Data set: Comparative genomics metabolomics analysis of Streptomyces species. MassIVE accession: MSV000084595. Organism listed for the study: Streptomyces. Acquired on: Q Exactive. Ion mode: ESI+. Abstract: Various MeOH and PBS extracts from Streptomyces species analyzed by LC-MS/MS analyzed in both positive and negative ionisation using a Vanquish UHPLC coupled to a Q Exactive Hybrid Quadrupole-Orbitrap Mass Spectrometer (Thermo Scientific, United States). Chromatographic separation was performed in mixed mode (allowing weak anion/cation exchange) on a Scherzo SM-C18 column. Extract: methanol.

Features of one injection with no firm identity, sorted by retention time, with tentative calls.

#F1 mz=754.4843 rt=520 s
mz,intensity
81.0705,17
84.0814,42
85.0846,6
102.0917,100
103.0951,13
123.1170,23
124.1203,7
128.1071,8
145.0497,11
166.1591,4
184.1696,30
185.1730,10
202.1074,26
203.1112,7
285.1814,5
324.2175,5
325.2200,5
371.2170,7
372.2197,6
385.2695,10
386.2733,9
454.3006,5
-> By mass alone: 145.0497 C6H9O4+, 128.1071 C7H14NO+, 123.1170 C9H15+, 102.0917 C5H12NO+, 84.0814 C5H10N+, 81.0705 C6H9+. Often a marker: 84.0814 (lysine or pipecolate immonium); isomers are possible.

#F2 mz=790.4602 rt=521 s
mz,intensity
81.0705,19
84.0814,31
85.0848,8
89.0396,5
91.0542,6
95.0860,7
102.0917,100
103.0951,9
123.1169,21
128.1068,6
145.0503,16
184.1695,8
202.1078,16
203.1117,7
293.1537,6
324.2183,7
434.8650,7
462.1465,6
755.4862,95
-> By mass alone: 145.0503 C6H9O4+, 123.1169 C9H15+, 102.0917 C5H12NO+, 95.0860 C7H11+, 91.0542 C7H7+, 84.0814 C5H10N+, 81.0705 C6H9+. Often a marker: 84.0814 (lysine or pipecolate immonium); isomers are possible.

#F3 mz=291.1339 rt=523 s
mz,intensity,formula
84.0450,25,C4H6NO+
120.0810,100,C8H10N+
186.0914,12,C12H12NO+
231.1128,38,C13H15N2O2+ (loss of C2H4O2)
259.1076,29,C14H15N2O3+ (loss of CH4O)
-> Tentatively COC(=O)CCC1NC(=O)C(Cc2ccccc2)NC1=O or a related isomer (C15H18N2O4, [M+H]+). Class: Carboxylic acids and derivatives. Estimated probability 0.66.
Structure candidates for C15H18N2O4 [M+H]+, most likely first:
- COC(=O)CCC1NC(=O)C(Cc2ccccc2)NC1=O 0.66
- something else 0.34

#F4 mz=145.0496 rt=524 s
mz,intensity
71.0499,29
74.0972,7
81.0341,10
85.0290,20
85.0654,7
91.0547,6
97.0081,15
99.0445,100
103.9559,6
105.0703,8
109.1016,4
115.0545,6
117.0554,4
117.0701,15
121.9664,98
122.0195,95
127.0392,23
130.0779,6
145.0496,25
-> Ion formula C6H9O4+; adduct and structure open.

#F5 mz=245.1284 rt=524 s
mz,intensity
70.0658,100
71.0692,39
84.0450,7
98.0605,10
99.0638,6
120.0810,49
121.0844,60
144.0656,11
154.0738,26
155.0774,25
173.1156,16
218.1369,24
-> Likely cyclo(L-Phe-D-Pro), O=C1NC(Cc2ccccc2)C(=O)N2CCCC12 or a close isomer (C14H16N2O2, [M+H]+). Some main peaks are unassigned, so the spectrum may be mixed.

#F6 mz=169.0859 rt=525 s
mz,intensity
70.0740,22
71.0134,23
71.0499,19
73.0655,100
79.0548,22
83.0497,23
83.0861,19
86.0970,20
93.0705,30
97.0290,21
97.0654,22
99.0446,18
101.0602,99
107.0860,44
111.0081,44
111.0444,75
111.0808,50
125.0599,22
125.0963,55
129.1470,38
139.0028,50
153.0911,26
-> Precursor loses CO2 to 125.0963, C3H2O3 to 83.0861. By mass alone: 125.0963 C8H13O+, 125.0599 C7H9O2+, 111.0808 C7H11O+, 111.0444 C6H7O2+, 111.0081 C5H3O3+, 107.0860 C8H11+, 101.0602 C5H9O2+, 99.0446 C5H7O2+, 97.0654 C6H9O+, 97.0290 C5H5O2+, 93.0705 C7H9+, 83.0861 C6H11+, 83.0497 C5H7O+, 79.0548 C6H7+, 73.0655 C4H9O+, 71.0134 C3H3O2+.

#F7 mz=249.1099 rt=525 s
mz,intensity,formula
91.0545,3,C7H7+
95.0497,3,C6H7O+
105.0704,14,C8H9+
163.0503,4,
191.0680,77,C9H12NaO3+ (loss of C3H6O)
203.0589,4,
203.0887,6,
231.0287,6,
234.1151,14,
249.1100,100,C12H18NaO4+ (precursor)
-> Ion formula probably C12H18NaO4+. Estimated probability 0.83.

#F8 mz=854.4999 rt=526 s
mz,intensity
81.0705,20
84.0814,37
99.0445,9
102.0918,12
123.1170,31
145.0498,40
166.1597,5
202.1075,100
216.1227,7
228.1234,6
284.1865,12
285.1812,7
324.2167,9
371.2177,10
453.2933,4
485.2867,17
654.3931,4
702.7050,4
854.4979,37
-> By mass alone: 166.1597 C11H20N+, 145.0498 C6H9O4+, 123.1170 C9H15+, 102.0918 C5H12NO+, 99.0445 C5H7O2+, 84.0814 C5H10N+, 81.0705 C6H9+. Often a marker: 84.0814 (lysine or pipecolate immonium); isomers are possible.

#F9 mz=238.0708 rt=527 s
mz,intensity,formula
81.0341,5,C5H5O+
84.0450,33,C4H6NO+
96.0449,7,C5H6NO+
107.0495,7,C7H7O+
114.0553,72,C5H8NO2+
142.0500,100,C6H8NO3+ (loss of C5H4O2)
164.0707,20,C9H10NO2+ (loss of C2H2O3)
170.0448,5,C7H8NO4+ (loss of C4H4O)
192.0656,6,C10H10NO3+ (loss of CH2O2)
238.0710,8,C11H12NO5+ (precursor)
-> Tentatively O=C(CN1C(=O)CCC1C(=O)O)c1ccco1 (C11H11NO5, [M+H]+). Estimated probability 0.69.
Structure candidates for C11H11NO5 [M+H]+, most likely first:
- O=C(CN1C(=O)CCC1C(=O)O)c1ccco1 0.69
- something else 0.31

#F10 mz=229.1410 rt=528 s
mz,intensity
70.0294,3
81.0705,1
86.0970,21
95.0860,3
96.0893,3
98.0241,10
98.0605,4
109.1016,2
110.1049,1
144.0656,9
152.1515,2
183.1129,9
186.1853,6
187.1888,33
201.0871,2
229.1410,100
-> By mass alone: 86.0970 C5H12N+. Often a marker: 86.0970 (leucine or isoleucine immonium); isomers are possible.

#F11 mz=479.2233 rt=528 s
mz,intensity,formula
70.0658,4,C4H8N+
72.0815,29,C4H10N+
73.0848,6,
81.0344,6,C5H5O+
81.0708,6,C6H9+
83.0499,7,C5H7O+
84.0814,5,C5H10N+
86.0969,6,C5H12N+
100.0762,100,C5H10NO+
101.0795,33,
105.0705,4,C8H9+
111.0444,44,C6H7O2+
112.0478,20,
128.0707,15,C6H10NO2+
129.0551,5,C6H9O3+
129.0742,8,
153.0547,9,C8H9O3+
189.0757,7,C8H13O5+
202.1076,4,C9H16NO4+
304.1327,9,
317.1424,11,
444.2054,11,
-> Ion formula probably C20H35N2O11+. Another ion of the same compound would help confirm this. Estimated probability 0.74.

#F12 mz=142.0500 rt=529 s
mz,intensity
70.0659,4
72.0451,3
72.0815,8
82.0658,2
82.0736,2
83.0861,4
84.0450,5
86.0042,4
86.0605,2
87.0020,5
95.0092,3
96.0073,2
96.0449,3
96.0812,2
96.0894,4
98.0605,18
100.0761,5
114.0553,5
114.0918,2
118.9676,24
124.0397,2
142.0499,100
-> Ion formula C6H8NO3+; adduct and structure open. A better scan would help confirm this.

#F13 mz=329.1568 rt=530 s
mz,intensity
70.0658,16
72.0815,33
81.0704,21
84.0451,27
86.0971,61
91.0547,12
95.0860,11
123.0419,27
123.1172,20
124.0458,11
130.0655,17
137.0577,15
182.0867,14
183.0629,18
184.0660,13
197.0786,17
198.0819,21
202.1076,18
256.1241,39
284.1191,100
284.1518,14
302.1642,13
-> By mass alone: 130.0655 C9H8N+, 123.1172 C9H15+, 95.0860 C7H11+, 91.0547 C7H7+, 86.0971 C5H12N+, 84.0451 C4H6NO+, 81.0704 C6H9+, 70.0658 C4H8N+. Often a marker: 130.0655 (indole methylene), 86.0971 (leucine or isoleucine immonium), 84.0451 (glutamate or glutamine fragment); isomers are possible.

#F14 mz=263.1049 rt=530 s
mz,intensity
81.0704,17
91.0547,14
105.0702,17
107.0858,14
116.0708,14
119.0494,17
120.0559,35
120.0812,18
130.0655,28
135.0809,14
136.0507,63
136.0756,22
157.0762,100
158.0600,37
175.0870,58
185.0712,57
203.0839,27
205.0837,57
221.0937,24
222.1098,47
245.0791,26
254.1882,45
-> Precursor loses C2H4O2 to 203.0839. By mass alone: 157.0762 C10H9N2+, 135.0809 C9H11O+, 130.0655 C9H8N+, 120.0812 C8H10N+, 120.0559 C6H6N3+, 116.0708 C5H10NO2+, 107.0858 C8H11+, 105.0702 C8H9+, 91.0547 C7H7+, 81.0704 C6H9+. Often a marker: 130.0655 (indole methylene), 120.0812 (phenylalanine immonium); isomers are possible.

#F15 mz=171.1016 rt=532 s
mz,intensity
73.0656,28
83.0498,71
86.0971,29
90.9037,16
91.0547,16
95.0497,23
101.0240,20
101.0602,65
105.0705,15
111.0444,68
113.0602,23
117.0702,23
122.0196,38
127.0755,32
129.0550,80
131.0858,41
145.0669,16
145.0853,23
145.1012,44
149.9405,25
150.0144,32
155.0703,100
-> Precursor loses C3H6 to 129.0550, 3 H2O to 117.0702. By mass alone: 155.0703 C8H11O3+, 129.0550 C6H9O3+, 127.0755 C7H11O2+, 113.0602 C6H9O2+, 111.0444 C6H7O2+, 105.0705 C8H9+, 101.0602 C5H9O2+, 101.0240 C4H5O3+, 95.0497 C6H7O+, 83.0498 C5H7O+.

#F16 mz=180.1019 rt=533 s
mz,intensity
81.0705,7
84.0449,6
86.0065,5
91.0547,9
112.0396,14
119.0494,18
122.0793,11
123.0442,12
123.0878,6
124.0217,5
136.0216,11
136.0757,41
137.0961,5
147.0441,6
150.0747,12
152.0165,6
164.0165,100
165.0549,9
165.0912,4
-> C10H14NO2+; most likely C10H13NO2 as [M+H]+. No structure assigned. Some main peaks are unassigned, so the spectrum may be mixed.

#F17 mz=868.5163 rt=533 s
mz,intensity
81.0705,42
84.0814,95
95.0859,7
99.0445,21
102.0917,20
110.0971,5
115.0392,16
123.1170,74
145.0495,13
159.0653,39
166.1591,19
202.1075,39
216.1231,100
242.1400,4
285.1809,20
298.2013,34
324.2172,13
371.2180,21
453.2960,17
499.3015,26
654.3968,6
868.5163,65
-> By mass alone: 166.1591 C11H20N+, 159.0653 C7H11O4+, 123.1170 C9H15+, 115.0392 C5H7O3+, 110.0971 C7H12N+, 102.0917 C5H12NO+, 99.0445 C5H7O2+, 95.0859 C7H11+, 84.0814 C5H10N+, 81.0705 C6H9+. Often a marker: 84.0814 (lysine or pipecolate immonium); isomers are possible.

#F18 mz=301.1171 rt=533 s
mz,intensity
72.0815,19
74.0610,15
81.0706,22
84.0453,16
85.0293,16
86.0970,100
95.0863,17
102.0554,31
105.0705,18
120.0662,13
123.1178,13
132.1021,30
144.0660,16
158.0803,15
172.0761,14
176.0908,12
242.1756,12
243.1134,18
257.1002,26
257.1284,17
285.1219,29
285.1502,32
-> Ion formula probably C16H17N2O4+. A better scan would help confirm this.

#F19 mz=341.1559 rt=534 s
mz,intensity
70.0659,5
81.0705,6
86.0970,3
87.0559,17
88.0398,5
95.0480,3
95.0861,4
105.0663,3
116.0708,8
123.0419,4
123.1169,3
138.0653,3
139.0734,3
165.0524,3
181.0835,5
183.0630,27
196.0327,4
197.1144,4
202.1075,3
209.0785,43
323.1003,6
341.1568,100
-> By mass alone: 123.1169 C9H15+, 116.0708 C5H10NO2+, 105.0663 C3H9N2O2+, 95.0861 C7H11+, 88.0398 C3H6NO2+, 87.0559 C3H7N2O+, 86.0970 C5H12N+, 81.0705 C6H9+. Tentative formulas, best first: C13H21N6O5+ (83% of fragment height).

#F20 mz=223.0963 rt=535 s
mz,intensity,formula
81.0705,13,C6H9+
91.0549,10,C7H7+
105.0704,7,C8H9+
106.9989,9,
120.0445,7,
129.0518,12,
133.0649,11,C9H9O+ (loss of C3H6O3)
134.0683,26,
136.0757,17,
138.0570,24,
150.0677,9,
151.0467,8,
160.0520,100,C10H8O2+•
164.0695,9,
165.0911,41,C10H13O2+ (loss of C2H2O2)
169.0573,40,
178.0853,7,
178.1423,7,
182.0814,11,
183.0673,7,
206.0810,7,
206.1157,14,
-> C12H15O4+; most likely C12H14O4 as [M+H]+. No structure assigned. Estimated probability 0.86.
Structure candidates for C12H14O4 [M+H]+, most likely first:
- Apiole, C=CCc1cc(OC)c2c(c1OC)OCO2 0.07
- methyl-3,4-dimethoxycinnamate, COC(=O)C=Cc1ccc(OC)c(OC)c1 0.05
- something else 0.88

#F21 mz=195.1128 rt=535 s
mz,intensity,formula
70.0658,37,C4H8N+
72.0815,100,C4H10N+
81.0705,48,C6H9+
84.0450,41,C4H6NO+
85.0654,23,C5H9O+
86.0970,41,C5H12N+
95.0860,52,C7H11+
96.0893,29,
98.0605,33,C5H8NO+ (loss of C5H7NO)
107.0859,38,C8H11+ (loss of C2H4N2O2)
109.0652,25,C7H9O+ (loss of C3H6N2O)
109.1015,23,C8H13+ (loss of C2H2N2O2)
123.0806,36,C8H11O+ (loss of C2H4N2O)
133.1012,34,
137.0602,21,C8H9O2+ (loss of C2H6N2)
137.0794,33,
137.0959,32,C9H13O+ (loss of CH2N2O)
139.0753,56,C8H11O2+ (loss of C2H4N2)
147.0440,38,
151.1120,29,
169.1336,42,
179.1063,44,
-> Ion formula probably C10H15N2O2+. Estimated probability 0.65.

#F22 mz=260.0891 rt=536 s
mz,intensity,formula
81.0705,14,C6H9+
86.0606,22,C4H8NO+
86.0971,22,C5H12N+
95.0862,10,C7H11+
100.0762,35,C5H10NO+
101.0238,16,C4H5O3+
101.0602,21,C5H9O2+
102.0555,24,C4H8NO2+
107.0862,6,C8H11+
115.0395,8,C5H7O3+
120.0810,6,C8H10N+
125.0961,7,C8H13O+
128.1072,28,
137.1324,6,
142.1228,55,
146.1174,10,
154.1035,11,
200.0712,13,C12H10NO2+ (loss of H5NaO2)
242.1183,13,
242.1524,7,
250.0389,6,
260.0886,100,C12H15NNaO4+ (precursor)
-> Ion formula probably C12H15NNaO4+. Another ion of the same compound would help confirm this. Estimated probability 0.69.
